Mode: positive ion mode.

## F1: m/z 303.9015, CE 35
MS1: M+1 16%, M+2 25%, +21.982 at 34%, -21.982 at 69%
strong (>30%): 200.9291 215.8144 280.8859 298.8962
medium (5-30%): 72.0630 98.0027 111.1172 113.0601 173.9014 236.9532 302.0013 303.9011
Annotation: Likely inorganic or metal-containing ion. It comes off at 930 s.

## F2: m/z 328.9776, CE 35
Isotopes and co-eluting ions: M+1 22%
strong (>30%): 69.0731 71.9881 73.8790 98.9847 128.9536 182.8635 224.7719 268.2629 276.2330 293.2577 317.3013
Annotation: Likely inorganic or metal-containing ion. A better scan would help confirm this. It comes off at 930 s.

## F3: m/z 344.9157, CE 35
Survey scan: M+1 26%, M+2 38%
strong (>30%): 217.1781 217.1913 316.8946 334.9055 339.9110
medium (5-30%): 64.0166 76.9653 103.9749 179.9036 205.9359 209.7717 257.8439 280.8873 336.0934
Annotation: Likely inorganic or metal-containing ion. It comes off at 931 s.

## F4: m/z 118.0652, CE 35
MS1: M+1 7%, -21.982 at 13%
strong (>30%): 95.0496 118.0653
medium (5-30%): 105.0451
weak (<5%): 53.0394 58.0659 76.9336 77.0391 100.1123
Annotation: Best ion formula, uncertain: C8H8N+. It comes off at 932 s.

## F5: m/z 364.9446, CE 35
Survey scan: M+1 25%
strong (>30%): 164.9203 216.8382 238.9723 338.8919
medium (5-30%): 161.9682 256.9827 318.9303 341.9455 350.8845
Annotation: Likely inorganic or metal-containing ion. It comes off at 933 s.

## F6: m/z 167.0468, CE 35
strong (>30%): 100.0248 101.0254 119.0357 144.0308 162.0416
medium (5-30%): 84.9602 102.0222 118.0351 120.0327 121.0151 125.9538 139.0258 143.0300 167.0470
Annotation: Not annotated. The spectrum may be mixed. It comes off at 935 s.

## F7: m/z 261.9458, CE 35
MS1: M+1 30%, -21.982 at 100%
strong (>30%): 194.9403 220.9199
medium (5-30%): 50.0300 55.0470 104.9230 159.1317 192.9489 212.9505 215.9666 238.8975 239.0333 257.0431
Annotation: Likely inorganic or metal-containing ion. It comes off at 936 s.

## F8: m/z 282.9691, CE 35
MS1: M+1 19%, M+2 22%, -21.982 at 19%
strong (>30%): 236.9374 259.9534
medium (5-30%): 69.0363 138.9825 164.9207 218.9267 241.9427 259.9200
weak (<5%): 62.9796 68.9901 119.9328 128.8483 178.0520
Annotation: Likely inorganic or metal-containing ion. It comes off at 937 s.

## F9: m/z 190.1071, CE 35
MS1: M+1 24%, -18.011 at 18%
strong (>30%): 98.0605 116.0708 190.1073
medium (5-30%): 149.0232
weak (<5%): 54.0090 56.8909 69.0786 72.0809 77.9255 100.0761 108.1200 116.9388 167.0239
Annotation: Small ions: 116.0708 C5H10NO2+, 98.0605 C5H8NO+. It comes off at 939 s.

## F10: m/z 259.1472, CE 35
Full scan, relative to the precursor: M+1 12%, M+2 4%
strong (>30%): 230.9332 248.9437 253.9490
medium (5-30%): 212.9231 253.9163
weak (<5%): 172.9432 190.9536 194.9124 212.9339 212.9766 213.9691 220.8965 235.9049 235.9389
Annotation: Likely inorganic or metal-containing ion. It comes off at 940 s.

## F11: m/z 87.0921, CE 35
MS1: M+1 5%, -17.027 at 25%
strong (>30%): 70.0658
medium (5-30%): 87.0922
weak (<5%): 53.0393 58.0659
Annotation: Ion C4H11N2+, likely [M+H]+ of C4H10N2; structure open. It comes off at 940 s.
Assigned peaks: 87.0922 C4H11N2+ precursor; 70.0658 C4H8N+

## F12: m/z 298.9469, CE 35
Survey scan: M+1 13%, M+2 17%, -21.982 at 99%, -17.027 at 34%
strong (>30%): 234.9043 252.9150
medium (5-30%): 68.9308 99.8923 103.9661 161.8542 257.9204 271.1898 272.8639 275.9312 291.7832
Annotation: Likely inorganic or metal-containing ion. It comes off at 942 s.

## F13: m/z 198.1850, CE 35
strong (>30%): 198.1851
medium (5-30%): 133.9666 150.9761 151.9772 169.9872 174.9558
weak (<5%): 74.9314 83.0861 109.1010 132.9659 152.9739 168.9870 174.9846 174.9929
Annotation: Likely inorganic or metal-containing ion. The spectrum may be mixed. It comes off at 943 s.

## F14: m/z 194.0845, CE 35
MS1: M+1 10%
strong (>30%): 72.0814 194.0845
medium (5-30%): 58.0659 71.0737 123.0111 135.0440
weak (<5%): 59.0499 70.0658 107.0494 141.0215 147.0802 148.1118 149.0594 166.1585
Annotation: Best ion formula, uncertain: C7H16NO3S+. It comes off at 947 s.
Assigned peaks: 194.0845 C7H16NO3S+ precursor; 123.0111 C3H7O3S+; 72.0814 C4H10N+; 59.0499 C3H7O+; 58.0659 C3H8N+

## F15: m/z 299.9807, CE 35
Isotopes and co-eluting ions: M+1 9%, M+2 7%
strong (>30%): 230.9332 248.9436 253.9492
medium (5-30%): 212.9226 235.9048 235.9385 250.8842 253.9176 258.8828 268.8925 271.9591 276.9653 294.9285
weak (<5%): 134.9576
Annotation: Likely inorganic or metal-containing ion. It comes off at 950 s.

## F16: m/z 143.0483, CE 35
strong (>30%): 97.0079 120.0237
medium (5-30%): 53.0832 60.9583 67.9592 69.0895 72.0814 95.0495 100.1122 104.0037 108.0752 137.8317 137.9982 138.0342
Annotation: Precursor loses C2H6O to 97.0079. Small ions: 95.0495 C6H7O+. The spectrum may be mixed. It comes off at 953 s.

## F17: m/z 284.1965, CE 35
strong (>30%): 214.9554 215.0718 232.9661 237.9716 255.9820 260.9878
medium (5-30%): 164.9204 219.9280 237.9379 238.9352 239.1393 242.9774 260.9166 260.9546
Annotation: Likely inorganic or metal-containing ion. The spectrum may be mixed. It comes off at 953 s.

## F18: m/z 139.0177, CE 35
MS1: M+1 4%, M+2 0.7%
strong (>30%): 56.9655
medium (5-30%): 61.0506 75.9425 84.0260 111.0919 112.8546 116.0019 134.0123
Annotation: Probably not a sample metabolite as such: calcium adduct ion, CaC4H7N2O+. It comes off at 954 s.

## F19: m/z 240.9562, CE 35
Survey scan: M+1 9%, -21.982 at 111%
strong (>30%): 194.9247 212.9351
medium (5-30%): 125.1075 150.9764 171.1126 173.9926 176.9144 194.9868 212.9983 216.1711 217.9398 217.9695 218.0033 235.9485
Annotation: Likely inorganic or metal-containing ion. It comes off at 961 s.

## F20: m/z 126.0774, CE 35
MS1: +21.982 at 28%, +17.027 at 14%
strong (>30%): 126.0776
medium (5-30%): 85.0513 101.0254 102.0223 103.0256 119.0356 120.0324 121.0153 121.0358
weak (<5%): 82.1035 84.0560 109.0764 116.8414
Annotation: Composition C4H8N5+; not identified further. It comes off at 963 s.

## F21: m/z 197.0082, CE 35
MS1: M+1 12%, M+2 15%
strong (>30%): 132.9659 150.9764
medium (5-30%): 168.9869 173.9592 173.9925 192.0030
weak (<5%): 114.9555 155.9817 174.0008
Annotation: Likely inorganic or metal-containing ion. It comes off at 964 s.

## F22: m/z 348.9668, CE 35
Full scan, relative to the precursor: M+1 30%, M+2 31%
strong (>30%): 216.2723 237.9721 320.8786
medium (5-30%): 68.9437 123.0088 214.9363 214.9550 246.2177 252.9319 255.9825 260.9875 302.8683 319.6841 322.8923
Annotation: Likely inorganic or metal-containing ion. It comes off at 964 s.

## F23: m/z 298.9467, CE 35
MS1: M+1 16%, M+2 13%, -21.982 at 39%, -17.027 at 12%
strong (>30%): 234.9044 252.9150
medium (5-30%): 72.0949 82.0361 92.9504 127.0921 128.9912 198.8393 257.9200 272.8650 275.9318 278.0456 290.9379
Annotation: Likely inorganic or metal-containing ion. It comes off at 964 s.

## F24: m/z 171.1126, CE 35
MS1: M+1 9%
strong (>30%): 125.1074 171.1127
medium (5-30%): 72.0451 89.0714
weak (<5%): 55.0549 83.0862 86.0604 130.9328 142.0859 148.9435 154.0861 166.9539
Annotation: Ion C8H15N2O2+, likely [M+H]+ of C8H14N2O2; structure open. Likely class: Carboxylic acids and derivatives. It comes off at 966 s.
Assigned peaks: 171.1127 C8H15N2O2+ precursor; 125.1074 C7H13N2+; 89.0714 C3H9N2O+; 83.0862 C6H11+; 72.0451 C3H6NO+

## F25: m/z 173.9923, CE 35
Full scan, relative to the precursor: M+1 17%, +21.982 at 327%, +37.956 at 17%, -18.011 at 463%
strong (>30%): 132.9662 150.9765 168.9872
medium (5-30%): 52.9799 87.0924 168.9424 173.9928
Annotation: Likely inorganic or metal-containing ion. It comes off at 966 s.

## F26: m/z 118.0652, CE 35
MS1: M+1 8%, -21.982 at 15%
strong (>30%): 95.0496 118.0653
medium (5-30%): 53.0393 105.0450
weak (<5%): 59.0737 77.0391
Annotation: Best ion formula, uncertain: C8H8N+. It comes off at 967 s.

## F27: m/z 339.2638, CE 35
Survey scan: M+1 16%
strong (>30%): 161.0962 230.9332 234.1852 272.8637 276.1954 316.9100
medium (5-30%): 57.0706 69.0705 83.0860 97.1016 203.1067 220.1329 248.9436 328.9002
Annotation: Best ion formula, uncertain: C19H35N2O3+. It comes off at 967 s.

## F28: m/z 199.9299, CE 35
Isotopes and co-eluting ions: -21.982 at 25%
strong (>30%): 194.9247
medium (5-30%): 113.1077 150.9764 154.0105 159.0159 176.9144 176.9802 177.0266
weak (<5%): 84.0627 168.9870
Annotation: Likely inorganic or metal-containing ion. It comes off at 968 s.

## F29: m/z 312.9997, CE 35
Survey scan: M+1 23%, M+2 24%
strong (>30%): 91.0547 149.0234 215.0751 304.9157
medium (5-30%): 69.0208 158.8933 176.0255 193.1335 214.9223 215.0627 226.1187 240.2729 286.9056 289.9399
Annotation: Small ions: 149.0234 C8H5O3+, 91.0547 C7H7+. Possible markers: 149.0234 (phthalate), 91.0547 (benzyl or tropylium). It comes off at 971 s.

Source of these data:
Acquired on: Q Exactive
Dose: 90 nM
Method: HILIC positive mode DDA
Material: marine particulate matter on filter
Latitude and longitude as deposited: 48.15 N, 123.01 W
Time: 6 hours
Treatment: 13C7,15N-labelled homarine
Setting: Puget Sound seawater, 8 m depth, summer
Study: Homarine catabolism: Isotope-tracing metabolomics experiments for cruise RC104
